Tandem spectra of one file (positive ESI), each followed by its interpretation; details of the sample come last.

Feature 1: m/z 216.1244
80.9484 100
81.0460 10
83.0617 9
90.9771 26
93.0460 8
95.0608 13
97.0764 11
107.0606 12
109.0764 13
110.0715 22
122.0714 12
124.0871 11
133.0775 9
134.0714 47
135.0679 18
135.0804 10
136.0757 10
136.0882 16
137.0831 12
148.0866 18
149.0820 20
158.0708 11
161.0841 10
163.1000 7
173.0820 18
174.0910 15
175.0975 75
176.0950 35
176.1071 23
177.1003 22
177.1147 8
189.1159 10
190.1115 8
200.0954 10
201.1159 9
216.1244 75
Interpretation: Ion formula probably C11H14N5+. The call may need more than this one scan. It comes off at 7.5 min.

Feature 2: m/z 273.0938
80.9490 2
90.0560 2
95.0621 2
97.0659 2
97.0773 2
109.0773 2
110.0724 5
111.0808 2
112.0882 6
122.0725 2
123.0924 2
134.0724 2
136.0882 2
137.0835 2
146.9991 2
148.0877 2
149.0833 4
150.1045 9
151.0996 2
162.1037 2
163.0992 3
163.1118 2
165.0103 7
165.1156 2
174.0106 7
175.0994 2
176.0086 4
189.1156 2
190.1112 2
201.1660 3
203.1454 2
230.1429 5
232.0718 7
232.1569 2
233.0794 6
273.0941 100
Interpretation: Low-mass fragments fit 111.0808 C7H11O+. No formula scored well. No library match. It comes off at 7.5 min.

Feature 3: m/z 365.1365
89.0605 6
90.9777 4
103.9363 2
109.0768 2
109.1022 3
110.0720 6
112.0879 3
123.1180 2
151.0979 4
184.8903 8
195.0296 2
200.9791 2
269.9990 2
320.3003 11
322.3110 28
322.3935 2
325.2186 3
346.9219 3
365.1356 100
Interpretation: Low-mass fragments fit 109.0768 C6H9N2+, 89.0605 C4H9O2+. Often a marker: 89.0605 (polyethylene glycol unit); isomers are possible. No formula scored well. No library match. It comes off at 7.5 min.

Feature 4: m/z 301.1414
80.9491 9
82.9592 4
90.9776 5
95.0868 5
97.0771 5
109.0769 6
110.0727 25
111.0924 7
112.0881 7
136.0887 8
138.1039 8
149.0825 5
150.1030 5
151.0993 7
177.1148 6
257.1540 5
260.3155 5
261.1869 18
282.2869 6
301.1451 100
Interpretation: Low-mass fragments fit 111.0924 C6H11N2+, 109.0769 C6H9N2+. No formula scored well. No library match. It comes off at 7.5 min.

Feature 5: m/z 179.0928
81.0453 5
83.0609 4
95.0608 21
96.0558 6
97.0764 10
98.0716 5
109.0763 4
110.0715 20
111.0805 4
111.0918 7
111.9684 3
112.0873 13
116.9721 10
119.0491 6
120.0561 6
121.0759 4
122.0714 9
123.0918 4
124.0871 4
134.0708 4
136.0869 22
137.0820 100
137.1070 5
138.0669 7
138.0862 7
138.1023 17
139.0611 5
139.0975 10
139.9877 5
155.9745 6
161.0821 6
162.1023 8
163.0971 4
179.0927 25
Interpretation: Precursor loses C2H2O to 137.0820, HNCO to 136.0869. Fragments: 137.0820 C6H9N4+, 136.0869 C7H10N3+, 112.0873 C5H10N3+, 110.0715 C5H8N3+, 97.0764 C5H9N2+, 95.0608 C5H7N2+. Ion C8H11N4O+, likely [M+H]+ of C8H10N4O; structure open. It comes off at 7.5 min.

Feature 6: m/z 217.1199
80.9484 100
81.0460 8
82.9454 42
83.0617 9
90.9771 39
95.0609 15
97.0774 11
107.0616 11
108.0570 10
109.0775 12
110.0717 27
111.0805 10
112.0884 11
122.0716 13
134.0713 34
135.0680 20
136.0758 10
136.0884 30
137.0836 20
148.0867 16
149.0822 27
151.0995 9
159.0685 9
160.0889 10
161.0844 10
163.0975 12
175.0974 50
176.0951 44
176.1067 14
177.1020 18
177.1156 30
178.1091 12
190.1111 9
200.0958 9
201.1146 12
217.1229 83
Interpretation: Low-mass fragments fit 148.0867 C8H10N3+, 95.0609 C5H7N2+. No formula scored well. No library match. It comes off at 7.6 min.

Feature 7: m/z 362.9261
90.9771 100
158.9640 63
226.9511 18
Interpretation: Likely salt cluster ion: C5H5O10Na6+. It comes off at 7.7 min.

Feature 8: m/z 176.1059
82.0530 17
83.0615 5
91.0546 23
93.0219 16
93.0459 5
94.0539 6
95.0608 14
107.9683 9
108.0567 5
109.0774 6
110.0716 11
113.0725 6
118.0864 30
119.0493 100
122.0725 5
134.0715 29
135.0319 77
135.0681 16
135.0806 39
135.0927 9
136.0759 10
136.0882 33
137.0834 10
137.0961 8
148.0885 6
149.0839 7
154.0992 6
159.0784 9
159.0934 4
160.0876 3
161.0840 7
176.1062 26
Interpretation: Ion formula probably C11H14NO+. It comes off at 7.7 min.

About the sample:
Organism: Homo sapiens
Instrument: Q Exactive
Study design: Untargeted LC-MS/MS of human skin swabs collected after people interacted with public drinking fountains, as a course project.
Sample: material: skin swab
Project: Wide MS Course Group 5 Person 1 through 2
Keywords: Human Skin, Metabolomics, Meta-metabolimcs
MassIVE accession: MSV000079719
